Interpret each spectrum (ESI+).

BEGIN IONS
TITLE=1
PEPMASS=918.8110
97.101 22 C7H13+
102.128 12
109.101 25 C8H13+
111.116 14 C8H15+
119.086 11 C9H11+
121.101 21 C9H13+
123.117 21 C9H15+
133.101 13 C10H13+
135.117 21 C10H15+
137.133 14 C10H17+
149.133 14 C11H17+
155.142 13 C10H19O+
163.149 14 C12H19+
339.291 12 C24H37N+•
603.533 100 C39H71O4+
604.542 13 C39H72O4+•
605.513 84 C38H69O5+
615.542 17
617.547 15
619.534 36
633.546 47
880.021 12
END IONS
Tentative composition C57H108NO7+. Elutes at 20.5 min. CE 30.

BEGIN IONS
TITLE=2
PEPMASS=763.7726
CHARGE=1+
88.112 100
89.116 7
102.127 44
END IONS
Tentative composition C50H100NO3+. What was isolated is the M+1 isotope of that ion. Estimated probability 0.83. Elutes at 20.5 min. CE 30.

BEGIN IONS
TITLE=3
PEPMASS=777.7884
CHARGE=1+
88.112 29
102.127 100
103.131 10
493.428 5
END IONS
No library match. No confident formula. Low-mass fragments fit 102.127 C6H16N+, 88.112 C5H14N+. Elutes at 20.5 min. CE 30.

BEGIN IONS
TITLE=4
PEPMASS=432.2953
58.918 9
84.889 10
88.112 100 C5H14N+
102.128 29 C6H16N+
113.978 9
133.085 8
159.066 15 C7H11O4+
228.928 9
END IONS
Tentative composition C22H42NO7+. Estimated probability 0.72. Elutes at 20.4 min. CE 30.
Structure candidates for C22H38O7 [M+NH4]+, most likely first: Ascorbyl palmitate, CCCCCCCCCCCCCCCC(=O)OCC(O)C1OC(=O)C(O)=C1O 0.14; none of these 0.86

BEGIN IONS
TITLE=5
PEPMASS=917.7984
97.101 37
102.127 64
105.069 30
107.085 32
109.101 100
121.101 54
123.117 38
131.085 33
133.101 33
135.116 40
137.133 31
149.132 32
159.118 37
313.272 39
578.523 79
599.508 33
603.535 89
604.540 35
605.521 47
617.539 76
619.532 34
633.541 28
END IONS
Tentative composition C57H106NO7+. What was isolated is the M+1 isotope of that ion. Estimated probability 0.80. Elutes at 20.4 min. CE 30.

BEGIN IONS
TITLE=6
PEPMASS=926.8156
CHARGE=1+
102.128 100
102.971 16
106.113 10
109.101 12 C8H13+
114.034 10
115.914 11
179.981 10
285.219 10
589.528 16
601.522 10
617.576 10
643.458 12
644.475 20
850.013 10
END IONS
Tentative composition C59H108NO6+. Estimated probability 0.74. Elutes at 20.5 min. CE 30.

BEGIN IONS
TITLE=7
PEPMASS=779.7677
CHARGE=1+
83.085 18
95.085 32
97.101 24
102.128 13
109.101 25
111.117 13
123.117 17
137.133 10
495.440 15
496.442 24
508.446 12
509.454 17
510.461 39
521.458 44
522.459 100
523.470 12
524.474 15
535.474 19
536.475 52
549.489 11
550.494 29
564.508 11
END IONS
Tentative composition C50H100NO4+. What was isolated is the M+1 isotope of that ion. Elutes at 20.4 min. CE 30.

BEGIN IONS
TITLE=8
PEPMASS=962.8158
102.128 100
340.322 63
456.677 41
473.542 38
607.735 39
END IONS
Tentative composition C62H108NO6+. Elutes at 20.4 min. CE 30.

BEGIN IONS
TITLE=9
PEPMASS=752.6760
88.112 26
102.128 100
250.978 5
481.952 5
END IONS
Tentative composition C46H90NO6+. Estimated probability 0.81. The spectrum may be mixed. Elutes at 20.4 min. CE 30.

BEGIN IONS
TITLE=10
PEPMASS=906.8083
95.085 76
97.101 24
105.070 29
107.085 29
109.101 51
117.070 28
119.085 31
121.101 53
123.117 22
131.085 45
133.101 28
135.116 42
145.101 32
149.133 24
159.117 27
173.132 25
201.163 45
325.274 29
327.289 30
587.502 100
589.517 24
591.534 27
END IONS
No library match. No confident formula. Low-mass fragments fit 173.132 C13H17+, 159.117 C12H15+, 145.101 C11H13+, 135.116 C10H15+, 133.101 C10H13+, 131.085 C10H11+, 123.117 C9H15+, 121.101 C9H13+, 119.085 C9H11+, 117.070 C9H9+, 109.101 C8H13+, 107.085 C8H11+, 105.070 C8H9+, 97.101 C7H13+, 95.085 C7H11+. The spectrum may be mixed. Elutes at 20.5 min. CE 30.

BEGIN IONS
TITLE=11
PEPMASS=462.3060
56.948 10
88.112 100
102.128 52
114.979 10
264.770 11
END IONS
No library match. Tentative formulas, best first: C23H44NO8+, score 0.54. Low-mass fragments fit 102.128 C6H16N+, 88.112 C5H14N+. Elutes at 20.4 min. CE 30.

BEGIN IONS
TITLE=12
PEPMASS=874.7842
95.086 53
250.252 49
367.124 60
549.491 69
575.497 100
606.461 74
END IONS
Tentative composition C55H104NO6+. Elutes at 20.5 min. CE 30.

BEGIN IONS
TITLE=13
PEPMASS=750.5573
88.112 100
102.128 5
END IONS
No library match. No confident formula. Low-mass fragments fit 102.128 C6H16N+, 88.112 C5H14N+. The spectrum may be mixed. Elutes at 20.4 min. CE 30.

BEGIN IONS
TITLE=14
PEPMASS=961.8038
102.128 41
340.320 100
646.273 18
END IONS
The ion is C62H106NO6+. Class: Glycerolipids. What was isolated is the M+1 isotope of that ion. Estimated probability 0.98. Elutes at 20.4 min. CE 30.

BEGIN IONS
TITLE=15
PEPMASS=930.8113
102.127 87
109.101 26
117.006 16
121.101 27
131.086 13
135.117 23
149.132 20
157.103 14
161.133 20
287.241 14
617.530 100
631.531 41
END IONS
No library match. No confident formula. Low-mass fragments fit 161.133 C12H17+, 149.132 C11H17+, 135.117 C10H15+, 121.101 C9H13+, 109.101 C8H13+, 102.127 C6H16N+. Elutes at 20.4 min. CE 30.

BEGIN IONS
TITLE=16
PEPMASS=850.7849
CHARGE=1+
89.115 15
95.085 15 C7H11+
96.947 9
102.127 100
109.101 12 C8H13+
121.101 11 C9H13+
135.116 11 C10H15+
285.223 16
369.685 9
549.486 15 C35H65O4+
563.505 32
564.502 10
575.513 12
END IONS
Tentative composition C53H104NO6+. Class: Glycerolipids. Estimated probability 0.89. Elutes at 20.5 min. CE 30.

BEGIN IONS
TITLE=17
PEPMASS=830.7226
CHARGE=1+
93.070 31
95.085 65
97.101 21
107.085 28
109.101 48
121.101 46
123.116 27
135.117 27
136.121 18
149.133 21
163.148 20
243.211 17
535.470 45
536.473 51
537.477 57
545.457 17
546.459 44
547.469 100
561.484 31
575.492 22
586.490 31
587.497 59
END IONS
The ion is C52H96NO6+. Elutes at 20.5 min. CE 30.

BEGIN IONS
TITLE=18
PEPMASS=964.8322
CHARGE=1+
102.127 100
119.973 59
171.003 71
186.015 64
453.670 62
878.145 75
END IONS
Tentative composition C62H110NO6+. Much of the strong signal is not assigned to this ion. Elutes at 20.5 min. CE 30.

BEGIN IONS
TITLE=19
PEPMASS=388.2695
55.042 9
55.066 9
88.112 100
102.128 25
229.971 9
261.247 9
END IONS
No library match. No confident formula. Low-mass fragments fit 102.128 C6H16N+, 88.112 C5H14N+. Elutes at 20.4 min. CE 30.

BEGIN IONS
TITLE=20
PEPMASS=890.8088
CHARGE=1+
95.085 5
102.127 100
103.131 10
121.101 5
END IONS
Tentative composition C56H106NO6+. What was isolated is the M+2 isotope of that ion. Estimated probability 0.72. Elutes at 20.5 min. CE 30.

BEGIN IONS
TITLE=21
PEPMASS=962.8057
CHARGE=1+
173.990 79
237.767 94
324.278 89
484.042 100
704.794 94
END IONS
Tentative composition C62H106NO6+. What was isolated is the M+2 isotope of that ion. Elutes at 20.5 min. CE 30.

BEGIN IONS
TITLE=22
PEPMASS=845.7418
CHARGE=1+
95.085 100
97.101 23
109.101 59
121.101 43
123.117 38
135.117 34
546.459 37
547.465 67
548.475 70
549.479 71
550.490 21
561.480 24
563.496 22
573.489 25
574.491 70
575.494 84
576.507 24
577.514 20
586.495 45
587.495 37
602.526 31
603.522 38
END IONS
The ion is C53H98NO6+. What was isolated is the M+1 isotope of that ion. Elutes at 20.4 min. CE 30.

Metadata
Species: Caenorhabditis elegans
Acquired on: Thermo Orbitrap ID-X Tribrid
Study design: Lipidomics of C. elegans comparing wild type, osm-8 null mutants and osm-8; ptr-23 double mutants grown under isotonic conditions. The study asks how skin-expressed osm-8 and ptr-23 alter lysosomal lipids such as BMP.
Time: day 1 adult
Material: whole worms (day 1 adults)
Genotype: wild type
Medium: NGM plates with OP50, 51 mM NaCl
Method: positive mode lipidomics, C18
Dataset: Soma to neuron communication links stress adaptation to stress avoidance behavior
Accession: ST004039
